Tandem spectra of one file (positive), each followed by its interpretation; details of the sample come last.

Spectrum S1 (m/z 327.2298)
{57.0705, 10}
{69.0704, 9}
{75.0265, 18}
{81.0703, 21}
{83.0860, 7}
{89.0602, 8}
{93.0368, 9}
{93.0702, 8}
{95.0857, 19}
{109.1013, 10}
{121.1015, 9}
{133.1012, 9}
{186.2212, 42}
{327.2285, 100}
Small ions: 109.1013 C8H13+, 95.0857 C7H11+, 93.0702 C7H9+, 89.0602 C4H9O2+, 83.0860 C6H11+, 81.0703 C6H9+, 69.0704 C5H9+, 57.0705 C4H9+. Commonly read as 89.0602 (polyethylene glycol unit), though other structures fit. Formula: undetermined. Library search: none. Eluted at 373 s.

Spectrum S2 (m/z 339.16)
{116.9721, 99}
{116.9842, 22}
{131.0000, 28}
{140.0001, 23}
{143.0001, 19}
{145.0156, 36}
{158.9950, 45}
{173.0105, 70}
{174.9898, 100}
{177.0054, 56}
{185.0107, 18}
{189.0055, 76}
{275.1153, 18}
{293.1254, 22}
Formula: undetermined. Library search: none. Eluted at 373 s.

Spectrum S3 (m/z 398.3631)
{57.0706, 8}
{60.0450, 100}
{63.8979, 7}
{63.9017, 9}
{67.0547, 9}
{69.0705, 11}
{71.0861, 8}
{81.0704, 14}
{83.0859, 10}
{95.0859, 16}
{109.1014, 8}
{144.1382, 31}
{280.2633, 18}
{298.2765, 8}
Small ions: 144.1382 C8H18NO+, 109.1014 C8H13+, 95.0859 C7H11+, 83.0859 C6H11+, 81.0704 C6H9+, 71.0861 C5H11+, 67.0547 C5H7+. Formula: undetermined. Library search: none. Eluted at 374 s.

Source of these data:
Sample origin: Euphorbiaceae
Instrument: Q-Exactive Plus
Preparation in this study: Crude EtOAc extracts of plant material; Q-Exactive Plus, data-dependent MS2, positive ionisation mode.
Setting: New Caledonia
Method: Q-Exactive Plus, ddMS2, positive mode
Material: plant crude extract
Extract: ethyl acetate
Title: New Caledonian Euphorbiaceae part1
Tags: euphorbiaceae, new-caledonia
